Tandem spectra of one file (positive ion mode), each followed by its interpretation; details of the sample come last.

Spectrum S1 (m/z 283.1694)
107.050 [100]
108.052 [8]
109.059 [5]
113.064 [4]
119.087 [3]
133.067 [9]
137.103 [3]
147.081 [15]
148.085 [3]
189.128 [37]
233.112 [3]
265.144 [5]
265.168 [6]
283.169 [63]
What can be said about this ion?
C19H23O2+; most likely C19H22O2 as [M+H]+. No structure assigned. This scan alone may not settle the call. It comes off at 4.6 min.
Annotated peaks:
m/z 107.050 C7H7O+ (loss of C12H16O)
m/z 147.081 C10H11O+ (loss of C9H12O)
m/z 189.128 C13H17O+ (loss of C6H6O)
m/z 283.169 precursor

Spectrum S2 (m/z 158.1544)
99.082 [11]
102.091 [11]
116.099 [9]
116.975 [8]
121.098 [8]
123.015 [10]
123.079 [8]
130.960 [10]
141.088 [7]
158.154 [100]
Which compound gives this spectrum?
C9H20NO+; most likely C9H19NO as [M+H]+. No structure assigned. It comes off at 4.6 min.

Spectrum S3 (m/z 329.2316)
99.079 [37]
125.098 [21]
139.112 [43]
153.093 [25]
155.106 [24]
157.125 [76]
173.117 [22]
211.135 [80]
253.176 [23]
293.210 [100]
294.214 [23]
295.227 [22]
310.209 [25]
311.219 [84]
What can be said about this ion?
Composition C18H33O5+; not identified further. This scan alone may not settle the call. It comes off at 4.7 min.

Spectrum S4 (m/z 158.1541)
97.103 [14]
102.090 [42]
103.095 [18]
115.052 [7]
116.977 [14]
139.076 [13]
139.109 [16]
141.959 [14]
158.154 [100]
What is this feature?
Best ion formula, uncertain: C9H20NO+. This scan alone may not settle the call. It comes off at 4.7 min.

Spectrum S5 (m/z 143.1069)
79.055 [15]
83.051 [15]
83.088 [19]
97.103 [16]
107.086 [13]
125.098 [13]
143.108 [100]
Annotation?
Composition C8H15O2+; not identified further. This scan alone may not settle the call. It comes off at 4.7 min.

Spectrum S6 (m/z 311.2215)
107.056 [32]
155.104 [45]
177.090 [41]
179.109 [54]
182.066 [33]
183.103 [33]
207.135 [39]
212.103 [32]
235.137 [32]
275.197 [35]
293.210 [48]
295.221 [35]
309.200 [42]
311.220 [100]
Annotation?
Best ion formula, uncertain: C18H31O4+. Much of the strong signal is not assigned to this ion. It comes off at 4.7 min.

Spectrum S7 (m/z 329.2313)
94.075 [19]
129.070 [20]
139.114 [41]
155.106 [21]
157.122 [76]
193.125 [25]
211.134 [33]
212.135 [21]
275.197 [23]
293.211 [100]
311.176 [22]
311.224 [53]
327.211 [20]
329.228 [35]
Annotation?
Best ion formula, uncertain: C18H33O5+. This scan alone may not settle the call. It comes off at 4.7 min.

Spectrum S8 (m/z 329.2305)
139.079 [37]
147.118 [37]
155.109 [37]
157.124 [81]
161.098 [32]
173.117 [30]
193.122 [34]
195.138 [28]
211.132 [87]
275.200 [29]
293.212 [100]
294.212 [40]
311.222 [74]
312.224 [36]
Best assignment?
Best ion formula, uncertain: C18H33O5+. This scan alone may not settle the call. Much of the strong signal is not assigned to this ion. It comes off at 4.7 min.

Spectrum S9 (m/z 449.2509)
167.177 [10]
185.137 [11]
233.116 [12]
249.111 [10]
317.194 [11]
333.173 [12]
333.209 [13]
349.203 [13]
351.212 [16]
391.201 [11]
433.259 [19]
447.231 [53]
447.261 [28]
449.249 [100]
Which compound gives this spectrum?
No formula scored well. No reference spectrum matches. It comes off at 4.7 min.

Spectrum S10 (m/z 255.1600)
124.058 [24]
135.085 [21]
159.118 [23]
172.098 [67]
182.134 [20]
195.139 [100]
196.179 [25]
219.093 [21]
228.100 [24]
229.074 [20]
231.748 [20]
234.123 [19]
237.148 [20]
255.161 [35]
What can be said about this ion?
Best ion formula, uncertain: C14H23O4+. Much of the strong signal is not assigned to this ion. It comes off at 4.8 min.

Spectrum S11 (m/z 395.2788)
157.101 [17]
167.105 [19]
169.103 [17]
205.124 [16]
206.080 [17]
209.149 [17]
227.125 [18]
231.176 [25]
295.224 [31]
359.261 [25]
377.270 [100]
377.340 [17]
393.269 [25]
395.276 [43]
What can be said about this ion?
Best ion formula, uncertain: C23H39O5+. This scan alone may not settle the call. It comes off at 4.8 min.

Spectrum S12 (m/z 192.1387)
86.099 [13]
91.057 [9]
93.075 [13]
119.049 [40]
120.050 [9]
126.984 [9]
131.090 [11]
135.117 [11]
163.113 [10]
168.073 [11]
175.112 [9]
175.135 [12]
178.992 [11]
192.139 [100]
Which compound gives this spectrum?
C12H18NO+; most likely C12H17NO as [M+H]+. No structure assigned. It comes off at 4.8 min.

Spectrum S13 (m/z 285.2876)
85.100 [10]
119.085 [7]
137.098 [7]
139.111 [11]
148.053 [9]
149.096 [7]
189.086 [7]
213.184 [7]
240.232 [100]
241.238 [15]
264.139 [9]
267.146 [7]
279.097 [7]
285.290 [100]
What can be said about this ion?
By mass alone: 85.100 C6H13+. No formula scored well. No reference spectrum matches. It comes off at 4.8 min.

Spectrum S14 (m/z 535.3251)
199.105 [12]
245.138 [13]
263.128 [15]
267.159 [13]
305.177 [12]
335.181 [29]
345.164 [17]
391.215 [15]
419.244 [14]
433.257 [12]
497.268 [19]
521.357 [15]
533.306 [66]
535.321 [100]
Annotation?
Best ion formula, uncertain: C28H48NaO8+. It comes off at 4.8 min.

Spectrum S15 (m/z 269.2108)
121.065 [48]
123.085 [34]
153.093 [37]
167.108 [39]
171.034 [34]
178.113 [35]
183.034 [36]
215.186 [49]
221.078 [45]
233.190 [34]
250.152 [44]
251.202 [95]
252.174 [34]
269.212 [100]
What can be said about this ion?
Composition C16H29O3+; not identified further. Much of the strong signal is not assigned to this ion. It comes off at 4.8 min.

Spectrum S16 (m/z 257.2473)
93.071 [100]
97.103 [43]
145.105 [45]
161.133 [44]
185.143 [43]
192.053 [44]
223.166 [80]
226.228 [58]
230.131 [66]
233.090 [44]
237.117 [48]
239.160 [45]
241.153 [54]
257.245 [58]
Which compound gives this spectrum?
No formula scored well. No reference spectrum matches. It comes off at 4.8 min.

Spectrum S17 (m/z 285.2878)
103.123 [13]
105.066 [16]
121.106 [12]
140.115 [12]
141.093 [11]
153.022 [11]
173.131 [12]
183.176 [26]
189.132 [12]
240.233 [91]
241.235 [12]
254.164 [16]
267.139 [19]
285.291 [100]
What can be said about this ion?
No formula scored well. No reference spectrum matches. It comes off at 4.8 min.

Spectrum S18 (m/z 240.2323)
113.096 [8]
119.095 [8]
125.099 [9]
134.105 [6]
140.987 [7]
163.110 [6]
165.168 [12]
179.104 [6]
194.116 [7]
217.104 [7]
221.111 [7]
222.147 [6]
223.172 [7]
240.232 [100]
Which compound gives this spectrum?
Best ion formula, uncertain: C15H30NO+. This scan alone may not settle the call. It comes off at 4.8 min.

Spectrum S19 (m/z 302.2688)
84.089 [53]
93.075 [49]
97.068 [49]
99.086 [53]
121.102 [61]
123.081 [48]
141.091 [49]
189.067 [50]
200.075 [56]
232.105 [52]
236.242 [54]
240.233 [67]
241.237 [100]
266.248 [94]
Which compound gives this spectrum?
Best ion formula, uncertain: C17H36NO3+. This scan alone may not settle the call. Much of the strong signal is not assigned to this ion. It comes off at 4.9 min.

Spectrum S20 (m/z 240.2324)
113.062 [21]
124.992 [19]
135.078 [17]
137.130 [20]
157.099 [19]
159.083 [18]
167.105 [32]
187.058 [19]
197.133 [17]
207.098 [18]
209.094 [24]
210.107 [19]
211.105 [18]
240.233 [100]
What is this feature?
Best ion formula, uncertain: C15H30NO+. Much of the strong signal is not assigned to this ion. It comes off at 4.9 min.

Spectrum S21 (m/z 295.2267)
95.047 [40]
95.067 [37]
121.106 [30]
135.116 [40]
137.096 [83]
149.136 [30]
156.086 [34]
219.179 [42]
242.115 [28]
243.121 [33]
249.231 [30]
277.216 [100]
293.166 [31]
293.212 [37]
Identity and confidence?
Losses from the precursor: H2O to 277.216. No formula scored well. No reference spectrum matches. It comes off at 4.9 min.

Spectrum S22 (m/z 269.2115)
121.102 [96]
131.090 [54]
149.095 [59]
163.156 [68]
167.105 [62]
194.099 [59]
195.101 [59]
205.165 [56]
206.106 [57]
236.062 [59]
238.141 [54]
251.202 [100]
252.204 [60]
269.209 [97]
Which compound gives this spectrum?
Composition C16H29O3+; not identified further. Much of the strong signal is not assigned to this ion. It comes off at 4.9 min.

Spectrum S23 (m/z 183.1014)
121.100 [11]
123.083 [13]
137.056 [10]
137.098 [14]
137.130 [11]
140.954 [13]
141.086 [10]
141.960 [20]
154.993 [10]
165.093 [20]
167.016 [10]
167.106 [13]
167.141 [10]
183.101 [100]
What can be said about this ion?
Best ion formula, uncertain: C10H15O3+. It comes off at 4.9 min.

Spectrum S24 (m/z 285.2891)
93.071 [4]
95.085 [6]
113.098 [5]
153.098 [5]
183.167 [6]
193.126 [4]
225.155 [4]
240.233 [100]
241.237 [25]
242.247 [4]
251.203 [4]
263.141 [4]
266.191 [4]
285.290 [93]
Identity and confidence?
Best ion formula, uncertain: C17H37N2O+. It comes off at 5.0 min.
Annotated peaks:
m/z 93.071 C7H9+ (loss of C10H28N2O)
m/z 95.085 C7H11+ (loss of C10H26N2O)
m/z 240.233 C15H30NO+ (loss of C2H7N)
m/z 285.290 precursor

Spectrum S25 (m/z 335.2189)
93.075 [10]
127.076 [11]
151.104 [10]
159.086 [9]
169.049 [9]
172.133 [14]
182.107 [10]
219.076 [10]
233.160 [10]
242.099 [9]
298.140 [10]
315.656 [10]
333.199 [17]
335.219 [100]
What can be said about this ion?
Best ion formula, uncertain: C18H32NaO4+. This scan alone may not settle the call. It comes off at 5.0 min.

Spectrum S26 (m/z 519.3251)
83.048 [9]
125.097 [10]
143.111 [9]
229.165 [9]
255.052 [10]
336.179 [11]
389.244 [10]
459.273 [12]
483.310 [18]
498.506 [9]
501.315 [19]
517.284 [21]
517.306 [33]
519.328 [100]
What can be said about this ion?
Losses from the precursor: H2O to 501.315. By mass alone: 125.097 C8H13O+. No formula scored well. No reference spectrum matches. It comes off at 5.0 min.

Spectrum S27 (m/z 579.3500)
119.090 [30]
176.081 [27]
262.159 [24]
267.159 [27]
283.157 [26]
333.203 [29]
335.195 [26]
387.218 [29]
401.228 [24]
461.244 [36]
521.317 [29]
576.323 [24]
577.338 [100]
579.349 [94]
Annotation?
No formula scored well. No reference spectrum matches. It comes off at 5.0 min.

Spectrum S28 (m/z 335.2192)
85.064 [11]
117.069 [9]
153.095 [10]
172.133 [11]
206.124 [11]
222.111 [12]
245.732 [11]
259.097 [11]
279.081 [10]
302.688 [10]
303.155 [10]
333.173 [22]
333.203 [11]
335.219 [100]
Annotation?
Best ion formula, uncertain: C18H32NaO4+. This scan alone may not settle the call. It comes off at 5.0 min.

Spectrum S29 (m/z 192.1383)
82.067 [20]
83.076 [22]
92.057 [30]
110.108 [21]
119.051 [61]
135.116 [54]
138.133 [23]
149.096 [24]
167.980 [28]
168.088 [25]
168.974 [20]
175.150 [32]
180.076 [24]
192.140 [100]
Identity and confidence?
By mass alone: 149.096 C10H13O+. No formula scored well. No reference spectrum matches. It comes off at 5.0 min.

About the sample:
Sample origin: Homo sapiens
MS platform: maXis
Preparation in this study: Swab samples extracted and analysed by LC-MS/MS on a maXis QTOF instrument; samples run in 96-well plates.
Material: skin of right hand
Dataset: Amazon skin and environmental samples
